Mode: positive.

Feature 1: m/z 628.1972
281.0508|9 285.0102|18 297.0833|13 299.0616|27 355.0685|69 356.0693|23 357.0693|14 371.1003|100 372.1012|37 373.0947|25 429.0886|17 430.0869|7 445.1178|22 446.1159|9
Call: Reads as siloxane background ion. tR 1920 s.

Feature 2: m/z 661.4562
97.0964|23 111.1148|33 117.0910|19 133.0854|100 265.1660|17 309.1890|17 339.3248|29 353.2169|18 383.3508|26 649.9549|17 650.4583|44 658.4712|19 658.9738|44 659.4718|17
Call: Small ions: 117.0910 C6H13O2+. tR 1923 s.

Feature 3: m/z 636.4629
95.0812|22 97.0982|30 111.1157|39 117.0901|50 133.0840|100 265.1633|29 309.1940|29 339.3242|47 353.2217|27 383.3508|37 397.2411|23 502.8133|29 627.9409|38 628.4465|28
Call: Small ions: 111.1157 C8H15+. tR 1927 s.

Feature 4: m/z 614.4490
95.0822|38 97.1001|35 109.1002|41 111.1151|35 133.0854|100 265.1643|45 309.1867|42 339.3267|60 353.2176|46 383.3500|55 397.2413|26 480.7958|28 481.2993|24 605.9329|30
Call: Best ion formula, uncertain: C30H64NO11+. This spectrum alone may not be enough to confirm it. tR 1932 s.

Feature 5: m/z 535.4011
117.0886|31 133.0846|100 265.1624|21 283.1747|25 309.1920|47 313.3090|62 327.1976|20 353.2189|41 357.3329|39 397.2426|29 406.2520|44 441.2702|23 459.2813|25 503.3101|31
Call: Best ion formula, uncertain: C32H55O6+. Much of the strong signal is not assigned to this ion. tR 1933 s.

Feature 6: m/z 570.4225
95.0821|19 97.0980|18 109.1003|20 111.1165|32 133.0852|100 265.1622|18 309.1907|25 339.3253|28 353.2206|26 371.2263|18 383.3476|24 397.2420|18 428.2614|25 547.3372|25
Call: Small ions: 111.1165 C8H15+, 109.1003 C8H13+. tR 1940 s.

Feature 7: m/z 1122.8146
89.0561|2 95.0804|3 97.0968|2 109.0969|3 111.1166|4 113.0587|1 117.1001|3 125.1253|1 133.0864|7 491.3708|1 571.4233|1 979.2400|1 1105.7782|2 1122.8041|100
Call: Neutral losses: NH3 to 1105.7782. Small ions: 111.1166 C8H15+. tR 1943 s.

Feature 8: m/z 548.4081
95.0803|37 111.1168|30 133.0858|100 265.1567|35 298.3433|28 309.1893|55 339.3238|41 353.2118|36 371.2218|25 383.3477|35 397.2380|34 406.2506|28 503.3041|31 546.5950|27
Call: Small ions: 133.0858 C6H13O3+, 111.1168 C8H15+. tR 1945 s.

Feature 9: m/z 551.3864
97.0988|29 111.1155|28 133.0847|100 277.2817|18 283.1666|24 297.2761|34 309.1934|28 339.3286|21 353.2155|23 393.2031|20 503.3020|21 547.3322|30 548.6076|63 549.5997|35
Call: Small ions: 111.1155 C8H15+. tR 1949 s.

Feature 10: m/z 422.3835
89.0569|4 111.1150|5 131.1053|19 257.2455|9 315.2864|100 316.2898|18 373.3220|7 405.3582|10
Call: Ion C23H52NO5+, likely [M+NH4]+ of C23H48O5; structure open. Much of the strong signal is not assigned to this ion. tR 1952 s.

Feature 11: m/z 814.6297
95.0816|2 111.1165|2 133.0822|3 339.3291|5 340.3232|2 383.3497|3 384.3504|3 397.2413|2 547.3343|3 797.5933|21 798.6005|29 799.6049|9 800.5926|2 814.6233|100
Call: Neutral losses: NH3 to 797.5933. Small ions: 111.1165 C8H15+. tR 1970 s.

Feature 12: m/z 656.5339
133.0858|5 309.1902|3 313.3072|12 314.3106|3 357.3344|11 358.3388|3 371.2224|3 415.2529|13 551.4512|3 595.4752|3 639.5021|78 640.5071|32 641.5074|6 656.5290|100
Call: Tentatively CCCCCCCCCCCCCCCCOCCOCCOCCOCCOCCOCCOCCOCCOCCO or a related isomer (C34H70O10, [M+NH4]+). tR 1973 s.
Peaks: 656.5290 C34H74NO10+ precursor | 639.5021 C34H71O10+ | 415.2529 C18H39O10+ | 357.3344 C22H45O3+ | 313.3072 C20H41O2+
Candidates for C34H70O10 [M+NH4]+, with the chance of each: CCCCCCCCCCCCCCCCOCCOCCOCCOCCOCCOCCOCCOCCOCCO, p=0.52 | none of these, p=0.48

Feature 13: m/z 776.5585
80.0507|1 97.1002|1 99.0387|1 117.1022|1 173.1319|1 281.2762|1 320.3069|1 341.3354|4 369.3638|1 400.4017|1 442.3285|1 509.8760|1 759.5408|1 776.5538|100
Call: Small ions: 173.1319 C13H17+, 117.1022 C5H13N2O+, 97.1002 C7H13+. tR 1978 s.

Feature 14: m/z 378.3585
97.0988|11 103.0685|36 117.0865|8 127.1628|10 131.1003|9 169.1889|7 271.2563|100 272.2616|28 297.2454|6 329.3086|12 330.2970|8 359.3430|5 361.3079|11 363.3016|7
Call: The ion is C21H48NO4+. A better scan would help confirm this. Much of the strong signal is not assigned to this ion. tR 1983 s.

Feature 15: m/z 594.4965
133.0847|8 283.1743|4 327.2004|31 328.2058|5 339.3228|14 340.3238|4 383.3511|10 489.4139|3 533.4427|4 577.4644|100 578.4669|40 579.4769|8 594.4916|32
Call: Tentatively CCCCCCCCC=CCCCCCCCCOCCOCCOCCOCCOCCOCCOCCO or a related isomer (C32H64O8, [M+NH4]+). tR 1989 s.
Peaks: 594.4916 C32H68NO8+ precursor | 577.4644 C32H65O8+ | 327.2004 C14H31O8+ | 283.1743 C12H27O7+
Candidates for C32H64O8 [M+NH4]+, with the chance of each: CCCCCCCCC=CCCCCCCCCOCCOCCOCCOCCOCCOCCOCCO, p=0.56 | none of these, p=0.44

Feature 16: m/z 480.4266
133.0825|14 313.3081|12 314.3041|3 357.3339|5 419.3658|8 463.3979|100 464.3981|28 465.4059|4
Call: Tentatively 2-[2-[2-[2-(2-hexadecoxyethoxy)ethoxy]ethoxy]ethoxy]ethanol, CCCCCCCCCCCCCCCCOCCOCCOCCOCCOCCO or a related isomer (C26H54O6, [M+NH4]+). A better scan would help confirm this. tR 1990 s.
Peaks: 463.3979 C26H55O6+
Candidates for C26H54O6 [M+NH4]+, with the chance of each: 2-[2-[2-[2-(2-hexadecoxyethoxy)ethoxy]ethoxy]ethoxy]ethanol, CCCCCCCCCCCCCCCCOCCOCCOCCOCCOCCO, p=0.50 | none of these, p=0.50

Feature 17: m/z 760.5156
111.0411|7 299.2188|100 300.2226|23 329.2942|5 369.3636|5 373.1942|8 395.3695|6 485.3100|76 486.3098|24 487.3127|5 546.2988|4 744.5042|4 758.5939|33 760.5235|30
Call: Best ion formula, uncertain: C40H75NO10P+. tR 2004 s.

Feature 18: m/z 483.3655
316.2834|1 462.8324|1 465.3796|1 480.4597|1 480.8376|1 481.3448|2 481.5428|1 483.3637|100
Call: Best ion formula, uncertain: C26H52NaO6+. This ion alone may not settle the call. tR 2015 s.

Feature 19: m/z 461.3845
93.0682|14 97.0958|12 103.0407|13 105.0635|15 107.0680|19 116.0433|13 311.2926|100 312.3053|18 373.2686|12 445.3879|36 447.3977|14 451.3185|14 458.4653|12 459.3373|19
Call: Best ion formula, uncertain: C26H53O6+. tR 2016 s.

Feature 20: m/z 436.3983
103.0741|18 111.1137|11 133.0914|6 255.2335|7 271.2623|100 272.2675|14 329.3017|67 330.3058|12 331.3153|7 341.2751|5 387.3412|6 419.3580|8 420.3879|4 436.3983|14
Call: Best ion formula, uncertain: C24H54NO5+. Much of the strong signal is not assigned to this ion. tR 2030 s.

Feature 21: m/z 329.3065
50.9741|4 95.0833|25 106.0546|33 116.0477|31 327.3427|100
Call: Best ion formula, uncertain: C20H41O3+. Much of the strong signal is not assigned to this ion. tR 2035 s.

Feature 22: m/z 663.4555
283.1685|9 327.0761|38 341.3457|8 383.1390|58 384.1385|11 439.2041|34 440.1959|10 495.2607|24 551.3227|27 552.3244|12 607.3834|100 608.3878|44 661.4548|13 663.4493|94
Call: Best ion formula, uncertain: C42H64O4P+. A better scan would help confirm this. tR 2039 s.
Peaks: 663.4493 C42H64O4P+ precursor | 551.3227 C34H48O4P+ | 495.2607 C30H40O4P+ | 439.2041 C26H32O4P+ | 383.1390 C22H24O4P+ | 327.0761 C18H16O4P+
Candidates for C42H63O4P [M+H]+, with the chance of each: Tris(2,4-di-tert-butylphenyl)phosphate, CC(C)(C)c1ccc(OP(=O)(Oc2ccc(C(C)(C)C)cc2C(C)(C)C)Oc2ccc(C(C)(C)C)cc2C(C)(C)C)c(C(C)(C)C)c1, p=0.10 | none of these, p=0.90

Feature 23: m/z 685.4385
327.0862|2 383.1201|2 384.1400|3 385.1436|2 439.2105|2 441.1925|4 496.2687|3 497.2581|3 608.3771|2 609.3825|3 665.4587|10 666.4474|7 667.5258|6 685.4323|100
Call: Best ion formula, uncertain: C42H63NaO4P+. This ion alone may not settle the call. tR 2048 s.

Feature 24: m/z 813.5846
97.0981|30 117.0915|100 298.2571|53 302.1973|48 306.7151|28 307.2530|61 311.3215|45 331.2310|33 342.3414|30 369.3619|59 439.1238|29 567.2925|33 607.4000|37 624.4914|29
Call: Small ions: 117.0915 C6H13O2+. tR 2059 s.

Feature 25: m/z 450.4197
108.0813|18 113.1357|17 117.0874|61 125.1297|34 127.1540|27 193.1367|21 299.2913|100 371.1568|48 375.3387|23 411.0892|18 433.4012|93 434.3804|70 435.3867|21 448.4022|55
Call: Small ions: 108.0813 C7H10N+. tR 2065 s.

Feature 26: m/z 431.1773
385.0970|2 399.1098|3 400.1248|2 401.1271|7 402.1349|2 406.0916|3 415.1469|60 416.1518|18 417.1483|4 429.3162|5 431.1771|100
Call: Best ion formula, uncertain: C26H27N2O2S+. A better scan would help confirm this. tR 2082 s.
Peaks: 431.1771 C26H27N2O2S+ precursor | 415.1469 C25H23N2O2S+
Candidates for C26H26N2O2S [M+H]+, with the chance of each: CC(C)(C)c1ccc2oc(-c3ccc(-c4nc5cc(C(C)(C)C)ccc5o4)s3)nc2c1, p=0.36 | CC1(C)CCN2CCC(C)(C)c3c2c1cc1cc(-c2nc4ccccc4s2)c(=O)oc31, p=0.03 | none of these, p=0.61

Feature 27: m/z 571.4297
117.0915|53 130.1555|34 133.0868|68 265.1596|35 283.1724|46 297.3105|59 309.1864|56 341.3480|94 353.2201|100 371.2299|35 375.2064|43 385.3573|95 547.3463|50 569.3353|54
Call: Small ions: 117.0915 C6H13O2+. tR 2091 s.

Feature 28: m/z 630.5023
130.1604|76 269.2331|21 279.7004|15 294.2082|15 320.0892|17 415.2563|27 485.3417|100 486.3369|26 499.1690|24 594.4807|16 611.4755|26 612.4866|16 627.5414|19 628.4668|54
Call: Neutral losses: H2O to 612.4866. tR 2095 s.

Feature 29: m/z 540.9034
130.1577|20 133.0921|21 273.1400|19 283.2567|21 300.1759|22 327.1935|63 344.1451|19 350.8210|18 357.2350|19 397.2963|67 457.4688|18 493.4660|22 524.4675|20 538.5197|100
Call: Small ions: 130.1577 C8H20N+. tR 2098 s.

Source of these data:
Organism or sample type: Paracoccus homiensis
Acquired on: micrOTOF-Q II
Sample metadata: medium: A1 liquid medium; material: bacterial culture extract; extract: ethyl acetate; insecticidal activity class: C; method: C18 reverse phase, ESI positive, micrOTOF-Q II
Title: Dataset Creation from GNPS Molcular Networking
